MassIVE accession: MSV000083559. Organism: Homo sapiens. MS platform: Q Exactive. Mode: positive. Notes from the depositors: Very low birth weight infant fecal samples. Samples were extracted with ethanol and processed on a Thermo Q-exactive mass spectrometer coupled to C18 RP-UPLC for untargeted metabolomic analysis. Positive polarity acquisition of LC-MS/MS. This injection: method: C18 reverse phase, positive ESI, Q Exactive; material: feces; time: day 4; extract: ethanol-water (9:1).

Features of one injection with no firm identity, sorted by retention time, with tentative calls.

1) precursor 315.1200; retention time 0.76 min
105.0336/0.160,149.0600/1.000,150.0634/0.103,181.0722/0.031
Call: Ranked ion formulas (unconfirmed): C13H19N2O7+, score 0.17.

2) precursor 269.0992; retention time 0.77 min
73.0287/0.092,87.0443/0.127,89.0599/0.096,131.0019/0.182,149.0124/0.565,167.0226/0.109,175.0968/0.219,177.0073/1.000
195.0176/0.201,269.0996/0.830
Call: Tentative composition C11H18NaO6+. This scan alone may not settle the call. Much of the strong signal is not assigned to this ion.

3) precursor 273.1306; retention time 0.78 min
87.0443/0.991 = C4H7O2+,115.0366/0.395 = C3H8NaO3+,131.0701/0.063 = C6H11O3+,181.0838/0.052 = C8H14NaO3+ (C3H8O3 lost),219.1234/0.170 = C10H19O5+ (CH3NaO lost),229.0152/0.062,231.0319/0.101,232.9290/0.183
247.0265/0.134,273.1307/1.000 = precursor
Call: Ion formula C11H22NaO6+; adduct and structure open. This scan alone may not settle the call.
